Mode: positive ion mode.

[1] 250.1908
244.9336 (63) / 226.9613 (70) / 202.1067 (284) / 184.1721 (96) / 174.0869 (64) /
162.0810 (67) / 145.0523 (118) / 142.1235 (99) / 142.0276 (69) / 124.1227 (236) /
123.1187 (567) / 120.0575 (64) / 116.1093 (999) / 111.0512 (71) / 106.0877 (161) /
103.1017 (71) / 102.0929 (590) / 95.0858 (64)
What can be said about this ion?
By mass alone: 142.1235 C8H16NO+, 95.0858 C7H11+. No formula scored well. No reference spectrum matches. Eluted at 152 s.

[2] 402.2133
402.2133 (201) "C20H28N5O4+ (precursor)" / 335.2534 (38) / 272.9380 (37) / 230.1293 (31) / 228.1216 (70) /
203.1135 (82) / 202.1078 (999) "C9H16NO4+" / 151.9818 (41) / 145.0482 (163) / 134.0146 (34) /
123.1184 (95) / 115.9576 (59) / 102.0955 (38)
Annotation?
C20H28N5O4+; most likely C20H27N5O4 as [M+H]+. No structure assigned. This scan alone may not settle the call. Eluted at 136 s.

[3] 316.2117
262.0579 (72) / 260.0583 (178) / 217.1243 (74) / 216.1231 (999) "C10H18NO4+ loss of C6H12O" / 216.0513 (47) /
197.0802 (47) / 176.0918 (121) "C7H14NO4+ loss of C9H16O" / 160.0646 (45) / 159.0659 (340) "C7H11O4+ loss of C9H19NO" / 144.0689 (61) /
123.1182 (137) "C9H15+ loss of C7H15NO5" / 123.0830 (44) / 119.0869 (96) "C9H11+ loss of C7H19NO5" / 116.0468 (56) / 115.0412 (113) "C8H5N+•" /
107.0494 (52) "C7H7O+" / 102.0926 (145) "C5H12NO+" / 99.0430 (54)
Annotation?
[M+H]+ of C16H29NO5; best candidate, uncertain: COC(=O)CCC(=O)OCCN1C(C)(C)CC(O)CC1(C)C. Eluted at 89 s.
Chance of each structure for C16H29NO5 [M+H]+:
  COC(=O)CCC(=O)OCCN1C(C)(C)CC(O)CC1(C)C, p=0.60
  none of these, p=0.40

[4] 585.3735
585.3747 (996) "C30H53N2O9+ (precursor)" / 558.0149 (154) / 444.9091 (80) / 403.2183 (173) / 393.9765 (81) /
386.2788 (81) / 385.2709 (655) "C20H37N2O5+" / 345.2380 (86) "C17H33N2O5+" / 324.2164 (137) "C18H30NO4+" / 302.1983 (83) "C15H28NO5+" /
284.1881 (436) "C15H26NO4+" / 241.1446 (123) "C13H21O4+" / 228.1175 (93) / 203.1129 (132) / 202.1066 (870) /
123.1172 (307) "C9H15+" / 103.0970 (88) / 102.0927 (999) "C5H12NO+"
What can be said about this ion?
Best ion formula, uncertain: C30H53N2O9+. Eluted at 155 s.

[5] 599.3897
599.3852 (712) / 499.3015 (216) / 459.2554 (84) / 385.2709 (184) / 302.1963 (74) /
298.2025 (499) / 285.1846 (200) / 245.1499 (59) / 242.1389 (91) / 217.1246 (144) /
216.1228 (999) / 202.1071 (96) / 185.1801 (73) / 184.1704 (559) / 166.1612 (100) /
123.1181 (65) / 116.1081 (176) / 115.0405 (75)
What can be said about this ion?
By mass alone: 123.1181 C9H15+, 116.1081 C6H14NO+. No formula scored well. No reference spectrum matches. Eluted at 167 s.

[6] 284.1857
284.1869 (107) "C15H26NO4+ (precursor)" / 243.1451 (83) / 228.1253 (82) "C11H18NO4+ loss of C4H8" / 203.1092 (113) / 202.1082 (999) "C9H16NO4+ loss of C6H10" /
162.0778 (35) / 145.0516 (179) / 123.1170 (129) "C9H15+ loss of C6H11NO4"
What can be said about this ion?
Best ion formula, uncertain: C15H26NO4+. This scan alone may not settle the call. Eluted at 174 s.

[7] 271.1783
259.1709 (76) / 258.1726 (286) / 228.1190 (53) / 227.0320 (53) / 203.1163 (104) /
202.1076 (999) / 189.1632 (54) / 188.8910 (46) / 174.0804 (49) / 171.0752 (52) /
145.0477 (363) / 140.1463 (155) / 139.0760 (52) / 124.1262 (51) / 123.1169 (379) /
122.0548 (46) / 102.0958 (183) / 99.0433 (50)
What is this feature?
Mass differences fit C5H8 to 203.1163. By mass alone: 123.1169 C9H15+. No formula scored well. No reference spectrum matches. Eluted at 159 s.

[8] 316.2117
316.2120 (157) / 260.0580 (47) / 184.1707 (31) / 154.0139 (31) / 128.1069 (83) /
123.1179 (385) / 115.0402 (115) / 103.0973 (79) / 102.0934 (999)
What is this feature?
Ion formula C16H30NO5+; adduct and structure open. This scan alone may not settle the call. Much of the strong signal is not assigned to this ion. Eluted at 140 s.

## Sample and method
Organism or sample type: Trachymyrmex septentrionalis
Mass spectrometer: maXis
Study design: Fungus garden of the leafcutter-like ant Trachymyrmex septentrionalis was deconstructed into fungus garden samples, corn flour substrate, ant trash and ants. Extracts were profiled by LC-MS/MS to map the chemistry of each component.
Sample metadata: method: C18 reversed phase, ESI positive, maXis Q-TOF; extract: dichloromethane:methanol 2:1; material: ants
Project: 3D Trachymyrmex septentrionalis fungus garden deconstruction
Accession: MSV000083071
